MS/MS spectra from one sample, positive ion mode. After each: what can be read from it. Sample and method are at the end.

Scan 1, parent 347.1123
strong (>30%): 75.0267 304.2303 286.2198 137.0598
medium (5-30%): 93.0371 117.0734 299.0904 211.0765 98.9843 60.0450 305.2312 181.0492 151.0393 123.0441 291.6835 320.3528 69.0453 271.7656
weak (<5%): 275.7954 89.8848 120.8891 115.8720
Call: Tentative composition C18H19O7+. A better scan would help confirm this. Much of the strong signal is not assigned to this ion. tR 7.6 min.

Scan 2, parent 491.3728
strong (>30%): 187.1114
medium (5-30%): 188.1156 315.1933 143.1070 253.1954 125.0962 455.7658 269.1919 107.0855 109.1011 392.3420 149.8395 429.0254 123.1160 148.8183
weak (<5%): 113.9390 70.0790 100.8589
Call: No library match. Candidate ion formulas, none certain: C30H51O5+ 0.41. Low-mass fragments fit 143.1070 C8H15O2+, 125.0962 C8H13O+, 123.1160 C9H15+, 109.1011 C8H13+, 107.0855 C8H11+. tR 10.5 min.

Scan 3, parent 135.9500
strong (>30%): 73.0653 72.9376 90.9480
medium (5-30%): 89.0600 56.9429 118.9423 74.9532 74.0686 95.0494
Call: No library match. No confident formula. tR 5.3 min.

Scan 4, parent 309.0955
strong (>30%): 147.0439 [C9H7O2+] 59.0499 [C3H7O+]
medium (5-30%): 227.1429 245.1529 95.0859 [C7H11+] 290.8898 249.3085 178.8840 235.1705 107.0493 [C7H7O+]
weak (<5%): 88.0762 121.1011 [C9H13+]
Call: Likely formula C15H16O7 ([M+H]+, ion C15H17O7+). tR 7.9 min.
Ranked candidates for C15H18O8 [M+H-H2O]+: O=C(O)C=Cc1ccc(OC2OC(CO)C(O)C(O)C2O)cc1, p=0.13 | something else, p=0.87

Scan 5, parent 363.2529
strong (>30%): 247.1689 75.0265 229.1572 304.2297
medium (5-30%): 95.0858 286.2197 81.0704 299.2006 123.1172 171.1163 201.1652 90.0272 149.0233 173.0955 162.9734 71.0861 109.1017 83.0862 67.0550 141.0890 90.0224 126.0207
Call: Tentative composition C22H35O4+. tR 9.5 min.

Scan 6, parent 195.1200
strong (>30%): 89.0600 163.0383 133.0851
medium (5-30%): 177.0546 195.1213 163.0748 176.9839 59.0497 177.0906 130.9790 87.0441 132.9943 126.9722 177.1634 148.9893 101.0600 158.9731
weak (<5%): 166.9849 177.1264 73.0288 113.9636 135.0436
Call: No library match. No confident formula. tR 7.1 min.

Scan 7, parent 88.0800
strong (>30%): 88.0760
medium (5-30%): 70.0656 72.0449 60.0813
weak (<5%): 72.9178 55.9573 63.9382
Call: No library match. No confident formula. tR 13.7 min.

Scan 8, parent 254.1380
strong (>30%): 219.1011 [C13H15O3+ (loss of H2O + NH3)] 175.0747 [C11H11O2+ (loss of C2H9NO2)]
medium (5-30%): 109.1013 [C8H13+] 220.1053 159.1167 [C12H15+ (loss of CH5NO4)] 107.0860 [C8H11+]
weak (<5%): 123.0803 [C8H11O+] 81.0703 [C6H9+] 93.0703 [C7H9+] 131.0853 [C10H11+]
Call: Likely formula C13H16O4 ([M+NH4]+, ion C13H20NO4+). tR 8.2 min.

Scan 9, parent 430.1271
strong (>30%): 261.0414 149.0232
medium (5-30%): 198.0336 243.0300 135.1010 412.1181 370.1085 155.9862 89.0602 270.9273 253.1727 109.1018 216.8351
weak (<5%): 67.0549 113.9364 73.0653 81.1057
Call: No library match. Candidate ion formulas, none certain: C25H20NO6+ 0.72; C17H24N3O8S+ 0.28. If right, neutral C25H19NO6, [M+H]+. Under C25H20NO6+: peaks explained: 412.1181 C25H18NO5+, 370.1085 C23H16NO4+, 243.0300 C13H7O5+, 149.0232 C8H5O3+, 73.0653 C4H9O+, 67.0549 C5H7+. tR 8.0 min.

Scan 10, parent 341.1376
strong (>30%): 137.0593 [C8H9O2+] 241.1578 [C17H21O+ (loss of C3O4)] 309.1105 [C19H17O4+ (loss of CH4O)] 259.1683 291.1014 [C19H15O3+ (loss of CH6O2)] 322.2487
medium (5-30%): 225.1277 [C16H17O+] 242.1626 114.0916 231.1384 263.1068 [C18H15O2+ (loss of C2H6O3)] 296.2947 259.1335 [C16H19O3+ (loss of C4H2O2)] 187.0757 [C12H11O2+] 277.1403 261.1491 287.1653 215.1426 260.1704 271.0951 [C16H15O4+ (loss of C4H6O)] 259.0749 [C18H11O2+ (loss of C2H10O3)] 279.1013 [C18H15O3+ (loss of C2H6O2)]
Call: Tentative composition C20H21O5+. tR 8.3 min.

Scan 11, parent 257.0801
strong (>30%): 257.0800 [C15H13O4+ precursor] 153.0179 [C7H5O4+] 163.0755 131.0493 [C9H7O+]
medium (5-30%): 105.0340 [C7H5O+ benzoyl] 95.0858 193.1227 171.0289 221.1172 123.0807 121.1010 59.0499 [C3H7O+] 203.1057 137.0967 163.1117 164.9478 164.0787 89.0600
Call: Likely Pinocembrin, O=C1CC(c2ccccc2)Oc2cc(O)cc(O)c21 (C15H12O4, [M+H]+). tR 8.1 min.
Ranked candidates for C15H12O4 [M+H]+: Pinocembrin, O=C1CC(c2ccccc2)Oc2cc(O)cc(O)c21, p=0.76 | Pinocembrin chalcone, O=C(C=Cc1ccccc1)c1c(O)cc(O)cc1O, p=0.06 | something else, p=0.18

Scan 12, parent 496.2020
strong (>30%): 185.0804 [C9H13O4+]
medium (5-30%): 487.5048 300.7652 220.1049 148.8182 227.0915 [C11H15O5+] 182.8990 70.9281
Call: Tentative composition C20H34NO13+. tR 3.8 min.
Ranked candidates for C20H30O13 [M+NH4]+: COc1cc(OC2OC(COC3OCC(O)C(O)C3O)C(O)C(O)C2O)cc(OC)c1OC, p=0.20 | something else, p=0.80

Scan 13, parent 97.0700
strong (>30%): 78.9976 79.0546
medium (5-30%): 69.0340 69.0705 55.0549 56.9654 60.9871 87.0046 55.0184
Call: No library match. No confident formula. tR 0.8 min.

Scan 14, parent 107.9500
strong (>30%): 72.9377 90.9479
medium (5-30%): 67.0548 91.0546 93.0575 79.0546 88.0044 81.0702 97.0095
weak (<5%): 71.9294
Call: Reads as iron adduct ion (FeH4O3+). tR 0.7 min.

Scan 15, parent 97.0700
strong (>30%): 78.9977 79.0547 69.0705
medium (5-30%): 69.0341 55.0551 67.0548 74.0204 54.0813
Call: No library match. No confident formula. tR 4.6 min.

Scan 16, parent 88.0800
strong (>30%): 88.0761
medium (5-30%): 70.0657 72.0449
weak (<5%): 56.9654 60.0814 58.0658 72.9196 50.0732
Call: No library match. No confident formula. tR 15.0 min.

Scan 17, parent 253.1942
strong (>30%): 253.1954 [C19H25+ precursor] 211.1487 [C16H19+ (loss of C3H6)] 155.0854 [C12H11+ (loss of C7H14)] 98.9845 189.1637 [C14H21+ (loss of C5H4)] 95.0860 [C7H11+] 197.1330 [C15H17+ (loss of C4H8)] 217.1595 235.1697 133.1012 [C10H13+] 96.0447 81.0704 [C6H9+] 183.1173 [C14H15+ (loss of C5H10)] 211.1113
medium (5-30%): 109.1016 [C8H13+] 101.0600 147.1167 [C11H15+] 163.1115 119.0857 [C9H11+] 159.1168 [C12H15+ (loss of C7H10)] 141.9957 105.0702 [C8H9+]
Call: Tentative composition C19H25+. tR 8.9 min.

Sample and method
Organisms in the study include: Bacteria, Fungi
Instrument: Q Exactive Plus
Setting: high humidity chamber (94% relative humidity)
Material: building material coupon swab
Study: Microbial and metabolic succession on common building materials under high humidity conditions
Keywords: metabolomics, built environment
